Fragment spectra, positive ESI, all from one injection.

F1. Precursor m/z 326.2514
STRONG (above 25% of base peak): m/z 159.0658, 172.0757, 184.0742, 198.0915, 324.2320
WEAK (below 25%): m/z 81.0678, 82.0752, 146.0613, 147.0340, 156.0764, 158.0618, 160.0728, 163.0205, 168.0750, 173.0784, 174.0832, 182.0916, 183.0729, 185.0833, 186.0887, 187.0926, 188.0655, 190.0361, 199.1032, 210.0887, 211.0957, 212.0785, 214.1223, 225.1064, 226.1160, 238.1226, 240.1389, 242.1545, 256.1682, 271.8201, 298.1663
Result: Main product ions: 198.0915 C13H12NO+, 172.0757 C11H10NO+. C22H32NO+; most likely C22H31NO as [M+H]+. No structure assigned. Observed at 318 s.

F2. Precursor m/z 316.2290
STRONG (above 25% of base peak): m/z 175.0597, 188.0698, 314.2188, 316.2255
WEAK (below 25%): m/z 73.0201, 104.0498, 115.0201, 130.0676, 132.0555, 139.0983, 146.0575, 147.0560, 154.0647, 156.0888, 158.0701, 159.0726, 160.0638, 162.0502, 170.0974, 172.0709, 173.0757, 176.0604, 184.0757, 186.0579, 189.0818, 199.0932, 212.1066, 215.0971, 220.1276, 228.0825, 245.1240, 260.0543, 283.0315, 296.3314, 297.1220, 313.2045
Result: Probably not a sample metabolite as such: calcium adduct ion, CaC17H35NNa+. Estimated probability 0.68. Observed at 320 s.

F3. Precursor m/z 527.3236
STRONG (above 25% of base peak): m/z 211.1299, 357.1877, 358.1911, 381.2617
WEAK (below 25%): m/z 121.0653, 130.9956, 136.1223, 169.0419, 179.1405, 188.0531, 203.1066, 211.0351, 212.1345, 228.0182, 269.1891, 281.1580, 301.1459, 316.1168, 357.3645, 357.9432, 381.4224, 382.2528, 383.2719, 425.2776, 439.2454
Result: Precursor loses C6H10O4 to 381.2617. [M+Na]+ of C26H48O9; a weak lead is Rha-C10-C10, CCCCCCCC(CC(=O)O)OC(=O)CC(CCCCCCC)OC1OC(C)C(O)C(O)C1O or something close to it. Estimated probability 0.59. Observed at 320 s.
Structure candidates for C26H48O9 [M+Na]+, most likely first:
- Rha-C10-C10, CCCCCCCC(CC(=O)O)OC(=O)CC(CCCCCCC)OC1OC(C)C(O)C(O)C1O (0.59)
- none of these (0.41)

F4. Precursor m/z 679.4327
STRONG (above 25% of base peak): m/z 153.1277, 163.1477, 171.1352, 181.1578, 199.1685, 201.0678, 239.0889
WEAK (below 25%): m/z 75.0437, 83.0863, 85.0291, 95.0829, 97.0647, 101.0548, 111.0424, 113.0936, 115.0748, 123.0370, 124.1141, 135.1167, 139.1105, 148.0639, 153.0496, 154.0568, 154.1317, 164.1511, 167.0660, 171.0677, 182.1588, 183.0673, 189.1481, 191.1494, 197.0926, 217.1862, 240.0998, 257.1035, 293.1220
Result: C34H63O13+; most likely C34H62O13 as [M+H]+. No structure assigned. This scan alone may not settle the call. Estimated probability 0.81. Observed at 320 s.
Structure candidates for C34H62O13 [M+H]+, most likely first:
- CCCCCCCCCC(CC(=O)O)OC(=O)CC(CCCCCCC)OC1OC(C)C(O)C(O)C1OC1OC(C)C(O)C(O)C1O (0.13)
- CCCCCCCCCC(CC(=O)OC(CCCCCCC)CC(=O)O)OC1OC(C)C(O)C(O)C1OC1OC(C)C(O)C(O)C1O (0.11)
- CCCCCCCCCC(CC(=O)O)OC(=O)CC(CCCCCCC)OC1OC(C)C(O)C(OC2OC(C)C(O)C(O)C2O)C1O (0.03)
- none of these (0.73)

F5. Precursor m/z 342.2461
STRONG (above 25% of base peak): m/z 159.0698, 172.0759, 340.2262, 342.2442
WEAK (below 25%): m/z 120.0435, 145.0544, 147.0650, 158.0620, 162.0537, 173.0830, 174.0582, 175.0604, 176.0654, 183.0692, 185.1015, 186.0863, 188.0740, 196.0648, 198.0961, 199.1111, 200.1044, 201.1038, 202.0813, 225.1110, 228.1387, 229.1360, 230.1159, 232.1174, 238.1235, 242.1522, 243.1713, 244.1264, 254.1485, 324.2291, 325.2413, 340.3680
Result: Best ion formula, uncertain: C22H32NO2+. This scan alone may not settle the call. Observed at 322 s.

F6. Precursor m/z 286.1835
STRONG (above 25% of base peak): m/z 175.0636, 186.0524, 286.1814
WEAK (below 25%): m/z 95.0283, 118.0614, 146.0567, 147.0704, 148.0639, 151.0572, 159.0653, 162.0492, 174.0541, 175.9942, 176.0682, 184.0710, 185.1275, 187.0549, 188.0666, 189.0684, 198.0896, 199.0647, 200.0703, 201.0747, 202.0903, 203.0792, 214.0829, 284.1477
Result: Best ion formula, uncertain: C18H24NO2+. This scan alone may not settle the call. Observed at 316 s.

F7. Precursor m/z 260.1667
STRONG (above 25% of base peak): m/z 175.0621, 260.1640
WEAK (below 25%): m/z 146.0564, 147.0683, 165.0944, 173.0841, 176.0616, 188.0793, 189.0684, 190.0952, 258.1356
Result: [M+H]+ of C16H21NO2; a weak lead is 2-heptyl-3-hydroxy-4(1H)-Quinolone, CCCCCCCc1nc2ccccc2c(O)c1O or something close to it. Estimated probability 0.53. Observed at 322 s.
Structure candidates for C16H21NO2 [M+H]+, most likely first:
- 2-heptyl-3-hydroxy-4(1H)-Quinolone, CCCCCCCc1nc2ccccc2c(O)c1O (0.30)
- none of these (0.70)

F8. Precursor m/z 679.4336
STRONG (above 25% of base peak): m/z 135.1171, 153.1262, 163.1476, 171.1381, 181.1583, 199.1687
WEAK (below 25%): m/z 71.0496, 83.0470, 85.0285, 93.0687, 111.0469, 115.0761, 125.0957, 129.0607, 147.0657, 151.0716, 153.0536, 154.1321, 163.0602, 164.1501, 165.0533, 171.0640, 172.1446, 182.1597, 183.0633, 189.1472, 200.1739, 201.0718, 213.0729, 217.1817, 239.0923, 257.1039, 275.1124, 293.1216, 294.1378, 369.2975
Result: [M+H]+ of C34H62O13; a weak lead is CCCCCCCCCC(CC(=O)OC(CCCCCCC)CC(=O)O)OC1OC(C)C(O)C(O)C1OC1OC(C)C(O)C(O)C1O or something close to it. Class: Fatty Acyls. Estimated probability 0.52. Observed at 324 s.
Structure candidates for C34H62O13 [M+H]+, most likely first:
- CCCCCCCCCC(CC(=O)OC(CCCCCCC)CC(=O)O)OC1OC(C)C(O)C(O)C1OC1OC(C)C(O)C(O)C1O (0.18)
- CCCCCCCCCC(CC(=O)O)OC(=O)CC(CCCCCCC)OC1OC(C)C(O)C(O)C1OC1OC(C)C(O)C(O)C1O (0.14)
- none of these (0.68)

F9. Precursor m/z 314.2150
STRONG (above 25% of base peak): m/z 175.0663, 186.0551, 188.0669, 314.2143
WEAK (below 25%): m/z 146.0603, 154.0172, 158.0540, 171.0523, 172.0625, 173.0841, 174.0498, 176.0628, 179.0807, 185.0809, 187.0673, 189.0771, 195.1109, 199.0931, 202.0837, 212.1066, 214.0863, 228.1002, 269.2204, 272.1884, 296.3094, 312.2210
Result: Best ion formula, uncertain: C20H28NO2+. This scan alone may not settle the call. Observed at 322 s.

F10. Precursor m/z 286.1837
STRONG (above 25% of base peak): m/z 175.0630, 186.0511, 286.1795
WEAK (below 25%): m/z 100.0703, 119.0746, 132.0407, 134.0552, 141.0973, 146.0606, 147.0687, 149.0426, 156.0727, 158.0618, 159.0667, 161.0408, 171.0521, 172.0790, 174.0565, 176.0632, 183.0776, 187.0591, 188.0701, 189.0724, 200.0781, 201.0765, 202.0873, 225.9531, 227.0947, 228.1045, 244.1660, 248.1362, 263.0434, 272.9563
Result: Probably not a sample metabolite as such: calcium adduct ion, CaC15H29NNa+. Estimated probability 0.79. Observed at 318 s.

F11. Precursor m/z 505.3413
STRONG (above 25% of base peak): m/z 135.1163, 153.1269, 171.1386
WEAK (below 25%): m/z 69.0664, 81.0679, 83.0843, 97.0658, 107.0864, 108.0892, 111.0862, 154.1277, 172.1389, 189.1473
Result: Likely Rha-C10-C10, CCCCCCCC(CC(=O)O)OC(=O)CC(CCCCCCC)OC1OC(C)C(O)C(O)C1O or a close isomer (C26H48O9, [M+H]+). Class: Fatty Acyls. Estimated probability 0.79. Observed at 314 s.
Structure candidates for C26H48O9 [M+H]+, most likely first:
- Rha-C10-C10, CCCCCCCC(CC(=O)O)OC(=O)CC(CCCCCCC)OC1OC(C)C(O)C(O)C1O (0.79)
- none of these (0.21)

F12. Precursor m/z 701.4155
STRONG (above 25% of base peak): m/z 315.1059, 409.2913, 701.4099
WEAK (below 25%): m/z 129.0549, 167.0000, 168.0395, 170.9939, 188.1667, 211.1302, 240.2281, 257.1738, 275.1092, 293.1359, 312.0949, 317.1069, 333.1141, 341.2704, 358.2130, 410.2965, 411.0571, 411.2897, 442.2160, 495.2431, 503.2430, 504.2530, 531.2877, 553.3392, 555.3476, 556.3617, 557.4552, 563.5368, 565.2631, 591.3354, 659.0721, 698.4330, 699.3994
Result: [M+Na]+ of C34H62O13; a weak lead is CCCCCCCCCC(CC(=O)O)OC(=O)CC(CCCCCCC)OC1OC(C)C(O)C(O)C1OC1OC(C)C(O)C(O)C1O or something close to it. Class: Fatty Acyls. Estimated probability 0.52. Observed at 322 s.
Structure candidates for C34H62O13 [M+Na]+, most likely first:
- CCCCCCCCCC(CC(=O)O)OC(=O)CC(CCCCCCC)OC1OC(C)C(O)C(O)C1OC1OC(C)C(O)C(O)C1O (0.38)
- none of these (0.62)

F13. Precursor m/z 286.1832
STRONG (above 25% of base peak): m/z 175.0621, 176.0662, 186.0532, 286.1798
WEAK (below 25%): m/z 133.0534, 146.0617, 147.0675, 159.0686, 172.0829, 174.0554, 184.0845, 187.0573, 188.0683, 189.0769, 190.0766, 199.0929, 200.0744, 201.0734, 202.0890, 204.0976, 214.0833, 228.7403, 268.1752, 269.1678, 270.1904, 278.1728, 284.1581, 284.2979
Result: Probably not a sample metabolite as such: calcium adduct ion, CaC15H29NNa+. Estimated probability 0.79. Observed at 324 s.

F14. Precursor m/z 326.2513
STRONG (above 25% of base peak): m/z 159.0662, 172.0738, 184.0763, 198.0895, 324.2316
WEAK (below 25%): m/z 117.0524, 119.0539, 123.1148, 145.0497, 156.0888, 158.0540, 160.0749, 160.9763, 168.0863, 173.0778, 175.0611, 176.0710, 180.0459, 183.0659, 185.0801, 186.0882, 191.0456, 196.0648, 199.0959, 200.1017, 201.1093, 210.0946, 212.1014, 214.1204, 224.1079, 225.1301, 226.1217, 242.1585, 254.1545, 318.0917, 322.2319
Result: C22H32NO+; most likely C22H31NO as [M+H]+. No structure assigned. Class: Quinolines and derivatives. Estimated probability 0.92. Observed at 316 s.
Structure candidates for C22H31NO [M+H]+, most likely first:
- 2-[(E)-tridec-4-enyl]-1H-quinolin-4-one, CCCCCCCCC=CCCCc1cc(=O)c2ccccc2[nH]1 (0.30)
- none of these (0.70)

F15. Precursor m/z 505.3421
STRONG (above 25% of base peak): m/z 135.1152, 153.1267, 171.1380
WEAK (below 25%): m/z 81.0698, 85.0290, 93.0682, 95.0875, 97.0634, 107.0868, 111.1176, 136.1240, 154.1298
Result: Likely Rha-C10-C10, CCCCCCCC(CC(=O)O)OC(=O)CC(CCCCCCC)OC1OC(C)C(O)C(O)C1O or a close isomer (C26H48O9, [M+H]+). Class: Fatty Acyls. Estimated probability 0.80. Observed at 318 s.
Structure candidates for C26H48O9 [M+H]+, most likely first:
- Rha-C10-C10, CCCCCCCC(CC(=O)O)OC(=O)CC(CCCCCCC)OC1OC(C)C(O)C(O)C1O (0.80)
- none of these (0.20)

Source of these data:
Source: Pseudomonas aeruginosa
Instrument: microTOF LC
Strain: PA14
Genotype: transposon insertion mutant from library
Extract: ethyl acetate/methanol
Dataset: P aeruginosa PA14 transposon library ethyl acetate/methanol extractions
Keywords: proteomics
